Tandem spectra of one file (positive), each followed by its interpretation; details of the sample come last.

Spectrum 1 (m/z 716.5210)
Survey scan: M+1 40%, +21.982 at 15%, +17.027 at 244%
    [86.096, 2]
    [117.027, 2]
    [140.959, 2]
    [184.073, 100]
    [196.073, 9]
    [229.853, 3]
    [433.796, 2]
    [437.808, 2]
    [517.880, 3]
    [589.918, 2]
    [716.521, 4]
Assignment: Tentative composition C39H75NO8P+. Class: Glycerophospholipids. A better scan would help confirm this. Confidence 0.88. tR 6.9 min. Energy setting: 22.5.
Assigned peaks: 716.521 = C39H75NO8P+ (precursor); 196.073 = C6H15NO4P+; 184.073 = C5H15NO4P+

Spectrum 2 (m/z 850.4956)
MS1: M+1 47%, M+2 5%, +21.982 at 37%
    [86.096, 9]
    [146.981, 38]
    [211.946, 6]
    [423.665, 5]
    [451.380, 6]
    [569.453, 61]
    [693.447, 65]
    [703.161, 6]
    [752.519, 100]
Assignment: Precursor loses H3PO4 to 752.519. By mass alone: 86.096 C5H12N+. tR 7.0 min. Energy setting: 22.5.

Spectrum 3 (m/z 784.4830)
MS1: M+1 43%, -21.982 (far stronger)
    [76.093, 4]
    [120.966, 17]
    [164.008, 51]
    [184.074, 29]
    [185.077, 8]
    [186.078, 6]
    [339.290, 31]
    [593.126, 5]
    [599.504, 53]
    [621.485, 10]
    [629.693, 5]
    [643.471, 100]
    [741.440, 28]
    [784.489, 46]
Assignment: Tentative composition C43H72NNaO8P+. Class: Glycerophospholipids. Confidence 0.64. tR 7.0 min. Energy setting: 22.5.
Assigned peaks: 784.489 = C43H72NNaO8P+ (precursor); 339.290 = C21H39O3+; 164.008 = C2H8NNaO4P+

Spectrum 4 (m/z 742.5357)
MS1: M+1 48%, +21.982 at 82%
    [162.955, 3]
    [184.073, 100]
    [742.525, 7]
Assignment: Tentative composition C41H77NO8P+. Confidence 0.80. tR 6.9 min. Energy setting: 22.5.
Assigned peaks: 184.073 = C5H15NO4P+

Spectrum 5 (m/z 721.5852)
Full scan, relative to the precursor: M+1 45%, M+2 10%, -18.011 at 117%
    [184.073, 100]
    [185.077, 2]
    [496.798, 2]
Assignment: Tentative composition C39H82N2O7P+. Confidence 0.72. tR 7.1 min. Energy setting: 22.5.
Assigned peaks: 184.073 = C5H15NO4P+

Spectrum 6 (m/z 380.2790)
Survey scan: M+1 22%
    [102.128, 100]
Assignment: Tentative composition C22H38NO4+. Confidence 0.90. tR 7.0 min. Energy setting: 22.5.
Assigned peaks: 102.128 = C6H16N+

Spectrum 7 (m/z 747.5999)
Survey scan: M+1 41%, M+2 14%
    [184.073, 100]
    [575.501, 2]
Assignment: C41H84N2O7P+; most likely C41H83N2O7P as [M+H]+. No structure assigned. Confidence 0.81. tR 7.1 min. Energy setting: 22.5.
Assigned peaks: 184.073 = C5H15NO4P+

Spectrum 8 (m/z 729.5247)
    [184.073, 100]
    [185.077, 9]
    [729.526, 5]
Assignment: Likely the lipid PC 32:3 (C40H74NO8P, [M+H]+). The selected precursor is its M+1 isotope peak. Confidence 0.77. tR 6.9 min. Energy setting: 22.5.

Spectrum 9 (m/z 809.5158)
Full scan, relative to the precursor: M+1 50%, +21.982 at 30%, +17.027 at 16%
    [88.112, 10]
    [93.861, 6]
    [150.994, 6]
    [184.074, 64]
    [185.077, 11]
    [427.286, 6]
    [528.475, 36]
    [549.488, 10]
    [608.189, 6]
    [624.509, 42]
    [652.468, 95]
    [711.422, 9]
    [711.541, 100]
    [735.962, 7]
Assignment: Ion formula C44H75NO10P+; adduct and structure open. Class: Glycerophospholipids. The selected precursor is its M+1 isotope peak. Confidence 0.90. tR 7.0 min. Energy setting: 22.5.

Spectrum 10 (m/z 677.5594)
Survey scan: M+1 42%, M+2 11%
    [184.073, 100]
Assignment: Likely the lipid SM 32:0;O2 (C37H77N2O6P, [M+H]+). Confidence 0.88. tR 6.9 min. Energy setting: 22.5.
Assigned peaks: 184.073 = C5H15NO4P+

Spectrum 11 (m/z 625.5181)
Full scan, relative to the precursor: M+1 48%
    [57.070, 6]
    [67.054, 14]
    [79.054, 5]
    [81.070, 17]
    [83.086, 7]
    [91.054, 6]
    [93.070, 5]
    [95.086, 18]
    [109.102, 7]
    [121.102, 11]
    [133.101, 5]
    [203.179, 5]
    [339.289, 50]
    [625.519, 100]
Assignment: Formula candidates: C41H69O4+ 0.68. The first would be C41H68O4 as [M+H]+. If C41H69O4+: main product ions: 339.289 C21H39O3+, 203.179 C15H23+, 133.101 C10H13+, 121.102 C9H13+, 109.102 C8H13+, 95.086 C7H11+, 93.070 C7H9+, 91.054 C7H7+, 83.086 C6H11+, 81.070 C6H9+, 79.054 C6H7+, 67.054 C5H7+, 57.070 C4H9+. tR 6.9 min. Energy setting: 22.5.

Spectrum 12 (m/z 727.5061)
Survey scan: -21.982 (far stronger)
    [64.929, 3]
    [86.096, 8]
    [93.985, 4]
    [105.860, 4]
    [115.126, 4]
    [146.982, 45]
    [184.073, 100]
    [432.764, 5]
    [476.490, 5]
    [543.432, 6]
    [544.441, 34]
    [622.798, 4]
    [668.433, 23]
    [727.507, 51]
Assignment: Ion formula C38H74NNaO8P+; adduct and structure open. Class: Glycerophospholipids. The selected precursor is its M+1 isotope peak. Confidence 0.94. tR 6.9 min. Energy setting: 22.5.

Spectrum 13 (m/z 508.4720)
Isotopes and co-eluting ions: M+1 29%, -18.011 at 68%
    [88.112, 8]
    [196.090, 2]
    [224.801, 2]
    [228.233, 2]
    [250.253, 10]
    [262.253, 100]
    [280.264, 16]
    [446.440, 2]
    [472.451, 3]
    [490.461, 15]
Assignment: A weak lead: Cer 32:2;O2, C32H61NO3, [M+H]+. Confidence 0.66. tR 6.9 min. Energy setting: 22.5.
Assigned peaks: 490.461 = C32H60NO2+; 280.264 = C18H34NO+; 262.253 = C18H32N+; 250.253 = C17H32N+; 88.112 = C5H14N+

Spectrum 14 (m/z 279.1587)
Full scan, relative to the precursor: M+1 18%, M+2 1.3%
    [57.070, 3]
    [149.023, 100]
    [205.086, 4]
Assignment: C16H23O4+; most likely C16H22O4 as [M+H]+. No structure assigned. Class: Benzene and substituted derivatives. Confidence 0.72. tR 6.9 min. Energy setting: 22.5.
Possible structures for C16H22O4 [M+H]+ (probability): 44% Dibutyl phthalate, CCCCOC(=O)c1ccccc1C(=O)OCCCC; 8% Diisobutyl phthalate, CC(C)COC(=O)c1ccccc1C(=O)OCC(C)C; 5% Butyl isobutyl phthalate, CCCCOC(=O)c1ccccc1C(=O)OCC(C)C; 4% Octyl hydrogen phthalate, CCCCCCCCOC(=O)c1ccccc1C(=O)O; 39% something else
Assigned peaks: 149.023 = C8H5O3+

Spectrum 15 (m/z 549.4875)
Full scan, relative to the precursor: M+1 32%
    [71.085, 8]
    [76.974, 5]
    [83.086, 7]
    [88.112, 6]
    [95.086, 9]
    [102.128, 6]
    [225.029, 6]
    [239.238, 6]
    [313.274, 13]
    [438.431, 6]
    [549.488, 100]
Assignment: Tentative composition C35H65O4+. A better scan would help confirm this. Confidence 0.74. tR 7.0 min. Energy setting: 22.5.
Assigned peaks: 549.488 = C35H65O4+ (precursor); 313.274 = C19H37O3+; 239.238 = C16H31O+; 95.086 = C7H11+; 83.086 = C6H11+; 71.085 = C5H11+

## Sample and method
Sample origin: Homo sapiens
Mass spectrometer: Thermo Q Exactive Orbitrap
Method: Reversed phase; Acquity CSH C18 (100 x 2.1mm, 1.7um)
Material: HepG2 cells
Treatment: desaturase inhibitor
Time: 24 h
Strain: HepG2
Project: Monophasic lipidomics extraction in cancer cell line
